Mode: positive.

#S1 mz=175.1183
70.066, 100% C4H8N+ loss of C2H7N3O2
71.068, 5%
72.081, 5% C4H10N+ loss of C2H5N3O2
87.044, 7% C4H7O2+ loss of C2H8N4
98.060, 16% C5H8NO+ loss of CH7N3O
110.095, 5%
112.086, 5% C5H10N3+ loss of CH5NO2
113.072, 6% C5H9N2O+ loss of CH6N2O
116.071, 11% C5H10NO2+ (piece *CCCC(N)C(=O)O)
130.098, 23% C5H12N3O+ loss of CH3NO
130.123, 10%
175.120, 6% precursor
Annotation: Likely Arginine, NC(N)=NCCCC(N)C(=O)O (C6H14N4O2, [M+H]+). Likely class: Carboxylic acids and derivatives. Estimated probability 0.81. RT = 0.3 min.
Possible structures for C6H14N4O2 [M+H]+ (probability): Arginine, NC(N)=NCCCC(N)C(=O)O, p=0.81 | not listed, p=0.19

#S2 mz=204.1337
84.044, 13% C4H6NO+ loss of C4H12N2O2
84.081, 27% C5H10N+ loss of C3H8N2O3
85.029, 12% C4H5O2+ loss of C4H13N3O
98.059, 15% C5H8NO+ loss of C3H10N2O2
100.075, 49% C5H10NO+ loss of C3H8N2O2
112.075, 12% C6H10NO+ loss of C2H8N2O2
113.008, 26%
115.025, 16%
120.952, 12%
130.085, 13% C6H12NO2+ loss of C2H6N2O
131.018, 14%
133.034, 24%
138.964, 26%
156.975, 24%
158.128, 100% C7H16N3O+ loss of CH2O2
174.986, 12%
184.010, 12%
204.133, 17% precursor
Annotation: Ion formula probably C8H18N3O3+. This scan alone may not settle the call. Estimated probability 0.83. RT = 0.3 min

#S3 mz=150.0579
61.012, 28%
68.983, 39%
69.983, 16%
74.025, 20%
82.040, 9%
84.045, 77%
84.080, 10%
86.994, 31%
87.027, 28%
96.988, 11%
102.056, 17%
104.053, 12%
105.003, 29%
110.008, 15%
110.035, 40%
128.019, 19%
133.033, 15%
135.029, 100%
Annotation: The ion is C5H12NO2S+. Much of the strong signal is not assigned to this ion. RT = 0.3 min

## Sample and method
Sample origin: Mus musculus
MS platform: maXis
Preparation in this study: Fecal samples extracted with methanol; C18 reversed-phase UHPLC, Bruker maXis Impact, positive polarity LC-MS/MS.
Material: feces
Extract: methanol
Method: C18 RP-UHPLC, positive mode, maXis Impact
Study: SEED Mouse Fecal
Keywords: mouse, fecal, SEED
